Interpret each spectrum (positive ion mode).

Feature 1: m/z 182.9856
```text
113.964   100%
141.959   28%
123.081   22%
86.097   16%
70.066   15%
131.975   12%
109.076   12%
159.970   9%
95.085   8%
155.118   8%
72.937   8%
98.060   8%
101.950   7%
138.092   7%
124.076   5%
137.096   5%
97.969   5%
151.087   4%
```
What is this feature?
Reads as iron adduct ion (FeC5H7N2O2+). Confidence 0.70. It comes off at 1.8 min.

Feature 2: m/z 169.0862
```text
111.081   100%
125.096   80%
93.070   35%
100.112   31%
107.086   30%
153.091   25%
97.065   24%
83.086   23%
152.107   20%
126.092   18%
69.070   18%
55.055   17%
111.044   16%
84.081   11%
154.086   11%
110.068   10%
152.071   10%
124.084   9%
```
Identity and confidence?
Mass differences fit CO2 to 125.096, C3H2O3 to 83.086. Fragments with one fitting formula: 125.096 C8H13O+, 111.081 C7H11O+, 107.086 C8H11+, 97.065 C6H9O+, 93.070 C7H9+, 83.086 C6H11+, 69.070 C5H9+, 55.055 C4H7+. Formula: undetermined. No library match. It comes off at 1.8 min.

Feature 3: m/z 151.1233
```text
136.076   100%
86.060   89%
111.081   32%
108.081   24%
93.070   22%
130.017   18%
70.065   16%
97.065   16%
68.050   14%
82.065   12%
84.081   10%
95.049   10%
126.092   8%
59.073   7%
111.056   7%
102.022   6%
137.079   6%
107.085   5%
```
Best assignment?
Tentative composition C9H15N2+. Much of the strong signal is not assigned to this ion. It comes off at 1.8 min.

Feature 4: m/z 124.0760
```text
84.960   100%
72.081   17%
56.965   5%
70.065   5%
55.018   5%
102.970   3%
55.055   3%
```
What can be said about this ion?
Tentative composition C7H10NO+. This scan alone may not settle the call. Much of the strong signal is not assigned to this ion. It comes off at 1.8 min.

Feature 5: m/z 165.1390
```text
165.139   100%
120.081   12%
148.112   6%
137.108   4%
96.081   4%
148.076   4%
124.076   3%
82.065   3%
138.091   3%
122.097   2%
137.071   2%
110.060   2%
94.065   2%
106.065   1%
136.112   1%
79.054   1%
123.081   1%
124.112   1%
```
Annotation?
Tentative composition C10H17N2+. Confidence 0.87. It comes off at 1.9 min.
Annotated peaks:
  m/z 165.139 precursor
  m/z 148.112 C10H14N+ loss of NH3
  m/z 137.108 C8H13N2+ loss of C2H4
  m/z 136.112 C9H14N+ loss of CH3N
  m/z 124.112 C8H14N+ loss of C2H3N
  m/z 122.097 C8H12N+ loss of C2H5N
  m/z 120.081 C8H10N+ loss of C2H7N
  m/z 106.065 C7H8N+ loss of C3H9N
  m/z 96.081 C6H10N+ loss of C4H7N
  m/z 94.065 C6H8N+ loss of C4H9N
  m/z 82.065 C5H8N+ loss of C5H9N
  m/z 79.054 C6H7+ loss of C4H10N2

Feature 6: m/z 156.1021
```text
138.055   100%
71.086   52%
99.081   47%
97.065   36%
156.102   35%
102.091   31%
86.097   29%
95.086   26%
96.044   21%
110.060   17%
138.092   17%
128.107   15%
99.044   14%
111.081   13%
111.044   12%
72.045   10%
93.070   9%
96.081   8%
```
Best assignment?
Ion C8H14NO2+, likely [M+H]+ of C8H13NO2; structure open. Confidence 0.86. It comes off at 1.9 min.
Annotated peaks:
  m/z 156.102 precursor
  m/z 138.092 C8H12NO+ loss of H2O
  m/z 128.107 C7H14NO+ loss of CO
  m/z 111.081 C7H11O+ loss of CH3NO
  m/z 111.044 C6H7O2+ loss of C2H7N
  m/z 110.060 C6H8NO+ loss of C2H6O
  m/z 102.091 C5H12NO+ loss of C3H2O
  m/z 99.081 C6H11O+ loss of C2H3NO
  m/z 99.044 C5H7O2+ loss of C3H7N
  m/z 97.065 C6H9O+ loss of C2H5NO
  m/z 96.081 C6H10N+ loss of C2H4O2
  m/z 96.044 C5H6NO+ loss of C3H8O
  m/z 95.086 C7H11+ loss of CH3NO2
  m/z 93.070 C7H9+ loss of CH5NO2
  m/z 86.097 C5H12N+ loss of C3H2O2
  m/z 72.045 C3H6NO+ loss of C5H8O
  m/z 71.086 C5H11+ loss of C3H3NO2

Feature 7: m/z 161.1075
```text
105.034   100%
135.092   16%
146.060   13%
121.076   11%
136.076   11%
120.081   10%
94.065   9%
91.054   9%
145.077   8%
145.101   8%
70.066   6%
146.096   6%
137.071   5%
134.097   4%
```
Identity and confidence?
Tentative composition C10H13N2+. Much of the strong signal is not assigned to this ion. It comes off at 1.9 min.

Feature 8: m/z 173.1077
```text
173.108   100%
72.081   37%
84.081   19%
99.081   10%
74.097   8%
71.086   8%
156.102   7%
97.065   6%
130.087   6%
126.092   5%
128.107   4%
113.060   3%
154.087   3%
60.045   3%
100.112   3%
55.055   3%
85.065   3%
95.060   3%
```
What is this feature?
Tentative composition C11H13N2+. It comes off at 1.9 min.

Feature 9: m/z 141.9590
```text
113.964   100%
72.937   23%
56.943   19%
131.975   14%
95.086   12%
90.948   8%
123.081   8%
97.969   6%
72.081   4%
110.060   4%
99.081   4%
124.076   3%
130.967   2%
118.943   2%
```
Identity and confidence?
Reads as iron adduct ion (FeC3H4NO2+). Confidence 0.97. It comes off at 1.9 min.

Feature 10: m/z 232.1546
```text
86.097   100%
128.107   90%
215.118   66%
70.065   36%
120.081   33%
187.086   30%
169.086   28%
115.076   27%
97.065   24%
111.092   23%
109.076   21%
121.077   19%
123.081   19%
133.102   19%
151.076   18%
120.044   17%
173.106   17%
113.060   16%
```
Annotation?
Mass differences fit C6H10O4 to 86.097. Fragments with one fitting formula: 128.107 C7H14NO+, 115.076 C6H11O2+, 113.060 C6H9O2+, 111.092 C6H11N2+, 109.076 C6H9N2+, 97.065 C6H9O+, 86.097 C5H12N+, 70.065 C4H8N+. Possible markers: 86.097 (leucine or isoleucine immonium), 70.065 (proline immonium). Formula: undetermined. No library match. It comes off at 1.9 min.

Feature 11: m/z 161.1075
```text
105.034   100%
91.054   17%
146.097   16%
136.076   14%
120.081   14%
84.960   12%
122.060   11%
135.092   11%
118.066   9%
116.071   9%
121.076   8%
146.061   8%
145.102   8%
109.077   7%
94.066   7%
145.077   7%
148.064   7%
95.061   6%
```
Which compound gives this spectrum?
Tentative composition C10H13N2+. This scan alone may not settle the call. Much of the strong signal is not assigned to this ion. It comes off at 1.9 min.

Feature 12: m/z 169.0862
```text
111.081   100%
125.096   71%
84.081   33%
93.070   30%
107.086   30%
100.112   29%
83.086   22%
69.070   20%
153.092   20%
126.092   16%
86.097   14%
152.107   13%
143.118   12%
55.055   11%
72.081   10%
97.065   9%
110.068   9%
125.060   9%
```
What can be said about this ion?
Mass differences fit CO2 to 125.096, C3H2O3 to 83.086. Fragments with one fitting formula: 125.096 C8H13O+, 125.060 C7H9O2+, 111.081 C7H11O+, 107.086 C8H11+, 97.065 C6H9O+, 93.070 C7H9+, 83.086 C6H11+, 69.070 C5H9+, 55.055 C4H7+. Formula: undetermined. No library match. It comes off at 1.9 min.

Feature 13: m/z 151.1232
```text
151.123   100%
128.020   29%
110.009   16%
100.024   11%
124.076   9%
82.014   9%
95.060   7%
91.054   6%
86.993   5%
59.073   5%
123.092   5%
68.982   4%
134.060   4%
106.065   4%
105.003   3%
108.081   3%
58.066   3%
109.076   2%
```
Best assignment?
Tentative composition C9H15N2+. This scan alone may not settle the call. It comes off at 1.9 min.

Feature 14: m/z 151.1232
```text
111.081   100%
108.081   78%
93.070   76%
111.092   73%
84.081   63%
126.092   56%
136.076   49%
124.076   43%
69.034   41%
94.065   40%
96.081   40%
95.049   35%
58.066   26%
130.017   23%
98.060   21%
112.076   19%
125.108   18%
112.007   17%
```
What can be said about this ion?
Tentative composition C9H15N2+. This scan alone may not settle the call. Confidence 0.86. It comes off at 1.9 min.
Annotated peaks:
  m/z 125.108 C7H13N2+ loss of C2H2
  m/z 111.092 C6H11N2+ loss of C3H4
  m/z 108.081 C7H10N+ loss of C2H5N
  m/z 96.081 C6H10N+ loss of C3H5N
  m/z 94.065 C6H8N+ loss of C3H7N
  m/z 93.070 C7H9+ loss of C2H6N2
  m/z 84.081 C5H10N+ loss of C4H5N
  m/z 58.066 C3H8N+ loss of C6H7N

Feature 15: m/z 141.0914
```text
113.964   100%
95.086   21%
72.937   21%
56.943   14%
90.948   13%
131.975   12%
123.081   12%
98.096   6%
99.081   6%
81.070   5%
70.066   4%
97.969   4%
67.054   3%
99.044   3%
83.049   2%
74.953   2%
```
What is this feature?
Ion C8H13O2+, likely [M+H]+ of C8H12O2; structure open. Much of the strong signal is not assigned to this ion. It comes off at 1.9 min.

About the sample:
Sample origin: Homo sapiens
MS platform: Q Exactive
This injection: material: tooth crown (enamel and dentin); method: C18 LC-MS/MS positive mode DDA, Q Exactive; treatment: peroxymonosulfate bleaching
Project: phase 3 300 human teeth samples
Accession: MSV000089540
